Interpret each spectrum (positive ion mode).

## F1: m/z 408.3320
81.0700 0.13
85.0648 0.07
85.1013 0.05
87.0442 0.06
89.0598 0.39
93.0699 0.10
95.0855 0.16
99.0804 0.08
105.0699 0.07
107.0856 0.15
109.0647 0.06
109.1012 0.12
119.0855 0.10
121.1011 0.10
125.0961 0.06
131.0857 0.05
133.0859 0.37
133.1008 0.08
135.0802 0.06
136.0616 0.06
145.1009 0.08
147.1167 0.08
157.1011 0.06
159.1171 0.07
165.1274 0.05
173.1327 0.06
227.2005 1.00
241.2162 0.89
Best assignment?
The ion is C21H46NO6+. A better scan would help confirm this. Much of the strong signal is not assigned to this ion. Observed at 651 s.

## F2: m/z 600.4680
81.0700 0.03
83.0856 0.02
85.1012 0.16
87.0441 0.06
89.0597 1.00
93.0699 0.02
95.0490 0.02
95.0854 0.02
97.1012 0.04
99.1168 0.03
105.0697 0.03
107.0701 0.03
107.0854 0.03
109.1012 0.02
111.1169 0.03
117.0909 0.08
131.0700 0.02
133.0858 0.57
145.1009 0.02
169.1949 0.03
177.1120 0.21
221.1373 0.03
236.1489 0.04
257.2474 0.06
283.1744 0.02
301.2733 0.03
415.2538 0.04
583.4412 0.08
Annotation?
Tentatively CCCCCCCCCCOCC(C)OCC(C)OCCOCCOCCOCCOCCOCCOCCO or a related isomer (C30H62O10, [M+NH4]+). Class: Organooxygen compounds. Observed at 651 s.
Candidates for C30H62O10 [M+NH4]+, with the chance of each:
- 0.37 CCCCCCCCCCOCC(C)OCC(C)OCCOCCOCCOCCOCCOCCOCCO
- 0.03 Polidocanol, CCCCCCCCCCCCOCCOCCOCCOCCOCCOCCOCCOCCOCCO
- 0.60 other
Peak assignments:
- 85.1012 C6H13+
- 87.0441 C4H7O2+
- 89.0597 C4H9O2+
- 97.1012 C7H13+
- 117.0909 C6H13O2+
- 133.0858 C6H13O3+
- 177.1120 C8H17O4+
- 236.1489 C10H22NO5+
- 257.2474 C16H33O2+
- 415.2538 C18H39O10+
- 583.4412 C30H63O10+ (loss of NH3)

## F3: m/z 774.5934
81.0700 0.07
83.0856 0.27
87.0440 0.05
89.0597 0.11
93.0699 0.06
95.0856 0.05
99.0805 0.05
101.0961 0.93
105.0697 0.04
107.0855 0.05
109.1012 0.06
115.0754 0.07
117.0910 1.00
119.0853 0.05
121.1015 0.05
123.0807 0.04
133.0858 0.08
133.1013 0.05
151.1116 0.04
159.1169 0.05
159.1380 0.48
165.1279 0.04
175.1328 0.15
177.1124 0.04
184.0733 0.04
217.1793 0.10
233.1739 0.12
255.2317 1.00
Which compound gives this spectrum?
Ion formula probably C39H84NO13+. The call may need more than this one scan. Observed at 659 s.
Peak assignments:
- 81.0700 C6H9+
- 83.0856 C6H11+
- 87.0440 C4H7O2+
- 89.0597 C4H9O2+
- 93.0699 C7H9+
- 95.0856 C7H11+
- 99.0805 C6H11O+
- 101.0961 C6H13O+
- 107.0855 C8H11+
- 109.1012 C8H13+
- 115.0754 C6H11O2+
- 117.0910 C6H13O2+
- 119.0853 C9H11+
- 123.0807 C8H11O+
- 133.0858 C6H13O3+
- 133.1013 C10H13+
- 159.1169 C12H15+
- 159.1380 C9H19O2+
- 175.1328 C9H19O3+
- 217.1793 C12H25O3+
- 233.1739 C12H25O4+
- 255.2317 C16H31O2+

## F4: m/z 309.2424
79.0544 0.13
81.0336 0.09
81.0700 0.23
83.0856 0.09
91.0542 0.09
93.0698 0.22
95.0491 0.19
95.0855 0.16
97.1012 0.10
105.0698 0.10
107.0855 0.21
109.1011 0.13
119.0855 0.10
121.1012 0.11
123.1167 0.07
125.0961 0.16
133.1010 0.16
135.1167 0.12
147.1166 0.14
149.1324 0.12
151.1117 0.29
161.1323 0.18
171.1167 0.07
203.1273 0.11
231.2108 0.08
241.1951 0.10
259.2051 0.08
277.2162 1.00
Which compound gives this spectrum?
Likely the lipid FA 18:3;O methyl ester (C19H32O3, [M+H]+). Observed at 660 s.
Peak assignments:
- 79.0544 C6H7+
- 81.0336 C5H5O+
- 81.0700 C6H9+
- 83.0856 C6H11+
- 91.0542 C7H7+
- 93.0698 C7H9+
- 95.0491 C6H7O+
- 95.0855 C7H11+
- 97.1012 C7H13+
- 105.0698 C8H9+
- 107.0855 C8H11+
- 109.1011 C8H13+
- 119.0855 C9H11+
- 123.1167 C9H15+
- 125.0961 C8H13O+
- 133.1010 C10H13+
- 135.1167 C10H15+
- 147.1166 C11H15+
- 149.1324 C11H17+
- 151.1117 C10H15O+
- 161.1323 C12H17+
- 231.2108 C17H27+ (loss of C2H6O3)
- 241.1951 C18H25+ (loss of CH8O3)
- 259.2051 C18H27O+ (loss of CH6O2)
- 277.2162 C18H29O2+ (loss of CH4O)

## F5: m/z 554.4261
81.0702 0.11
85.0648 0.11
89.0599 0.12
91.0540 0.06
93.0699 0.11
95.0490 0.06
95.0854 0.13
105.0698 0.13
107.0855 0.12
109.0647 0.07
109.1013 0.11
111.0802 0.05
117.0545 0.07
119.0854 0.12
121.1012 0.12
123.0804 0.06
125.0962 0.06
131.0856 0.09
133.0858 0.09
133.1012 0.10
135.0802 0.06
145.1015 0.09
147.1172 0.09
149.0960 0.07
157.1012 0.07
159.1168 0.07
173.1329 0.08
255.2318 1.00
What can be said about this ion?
Tentatively CCCCCCCCCCCCCOCCOCCOCCOCCOCCOCCOCC(=O)OC or a related isomer (C28H56O9, [M+NH4]+). Class: Carboxylic acids and derivatives. A better scan would help confirm this. Observed at 664 s.
Candidates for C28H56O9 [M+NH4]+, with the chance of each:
- 0.53 CCCCCCCCCCCCCOCCOCCOCCOCCOCCOCCOCC(=O)OC
- 0.47 other
Peak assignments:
- 81.0702 C6H9+
- 85.0648 C5H9O+
- 89.0599 C4H9O2+
- 91.0540 C7H7+
- 93.0699 C7H9+
- 95.0490 C6H7O+
- 95.0854 C7H11+
- 105.0698 C8H9+
- 107.0855 C8H11+
- 109.0647 C7H9O+
- 109.1013 C8H13+
- 111.0802 C7H11O+
- 117.0545 C5H9O3+
- 119.0854 C9H11+
- 123.0804 C8H11O+
- 125.0962 C8H13O+
- 131.0856 C10H11+
- 133.0858 C6H13O3+
- 133.1012 C10H13+
- 135.0802 C9H11O+
- 145.1015 C11H13+
- 147.1172 C11H15+
- 149.0960 C10H13O+
- 157.1012 C12H13+
- 159.1168 C12H15+
- 173.1329 C13H17+
- 255.2318 C16H31O2+

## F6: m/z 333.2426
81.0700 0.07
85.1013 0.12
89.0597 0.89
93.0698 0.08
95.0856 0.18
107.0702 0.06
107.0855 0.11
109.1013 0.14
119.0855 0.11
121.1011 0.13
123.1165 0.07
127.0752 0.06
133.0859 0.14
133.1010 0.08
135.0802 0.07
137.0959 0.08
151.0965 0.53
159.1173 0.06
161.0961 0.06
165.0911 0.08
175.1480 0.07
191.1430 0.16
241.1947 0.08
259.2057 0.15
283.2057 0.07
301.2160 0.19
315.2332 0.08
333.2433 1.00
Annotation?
C21H33O3+; most likely C21H32O3 as [M+H]+. No structure assigned. Observed at 665 s.
Peak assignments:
- 81.0700 C6H9+
- 85.1013 C6H13+
- 93.0698 C7H9+
- 95.0856 C7H11+
- 107.0702 C4H11O3+
- 107.0855 C8H11+
- 109.1013 C8H13+
- 119.0855 C9H11+
- 123.1165 C9H15+
- 127.0752 C7H11O2+
- 133.1010 C10H13+
- 135.0802 C9H11O+
- 137.0959 C9H13O+
- 159.1173 C12H15+
- 161.0961 C11H13O+
- 165.0911 C10H13O2+
- 175.1480 C13H19+
- 191.1430 C13H19O+
- 241.1947 C18H25+ (loss of C3H8O3)
- 259.2057 C18H27O+ (loss of C3H6O2)
- 283.2057 C20H27O+ (loss of CH6O2)
- 301.2160 C20H29O2+ (loss of CH4O)
- 333.2433 precursor

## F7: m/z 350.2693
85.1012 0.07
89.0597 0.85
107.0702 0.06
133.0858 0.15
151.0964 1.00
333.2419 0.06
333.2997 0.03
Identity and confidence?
C21H36NO3+; most likely C21H32O3 as [M+NH4]+. No structure assigned. Much of the strong signal is not assigned to this ion. Observed at 665 s.

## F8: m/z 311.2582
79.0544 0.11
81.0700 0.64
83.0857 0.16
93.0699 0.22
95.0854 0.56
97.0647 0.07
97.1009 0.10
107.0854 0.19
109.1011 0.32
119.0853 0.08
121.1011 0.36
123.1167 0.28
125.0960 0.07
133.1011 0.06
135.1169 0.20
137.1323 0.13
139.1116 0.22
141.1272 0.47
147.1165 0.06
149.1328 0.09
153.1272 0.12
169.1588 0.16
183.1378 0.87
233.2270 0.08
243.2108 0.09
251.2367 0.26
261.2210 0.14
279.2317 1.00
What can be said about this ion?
Likely the lipid FA 18:2;O methyl ester (C19H34O3, [M+H]+). Observed at 667 s.
Peak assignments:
- 79.0544 C6H7+
- 81.0700 C6H9+
- 83.0857 C6H11+
- 93.0699 C7H9+
- 95.0854 C7H11+
- 97.0647 C6H9O+
- 97.1009 C7H13+
- 107.0854 C8H11+
- 109.1011 C8H13+
- 119.0853 C9H11+
- 123.1167 C9H15+
- 125.0960 C8H13O+
- 133.1011 C10H13+
- 135.1169 C10H15+
- 137.1323 C10H17+
- 139.1116 C9H15O+
- 141.1272 C9H17O+
- 147.1165 C11H15+
- 149.1328 C11H17+
- 153.1272 C10H17O+
- 169.1588 C11H21O+
- 183.1378 C11H19O2+
- 233.2270 C17H29+ (loss of C2H6O3)
- 243.2108 C18H27+ (loss of CH8O3)
- 251.2367 C17H31O+ (loss of C2H4O2)
- 261.2210 C18H29O+ (loss of CH6O2)
- 279.2317 C18H31O2+ (loss of CH4O)

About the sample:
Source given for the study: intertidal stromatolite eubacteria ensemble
MS platform: Q Exactive
Preparation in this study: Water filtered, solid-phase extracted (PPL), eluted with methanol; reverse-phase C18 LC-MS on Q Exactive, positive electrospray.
Site: S10
Method: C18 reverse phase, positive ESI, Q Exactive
Setting: stromatolite barrage pool
Material: pool water (dissolved organic matter)
Dataset: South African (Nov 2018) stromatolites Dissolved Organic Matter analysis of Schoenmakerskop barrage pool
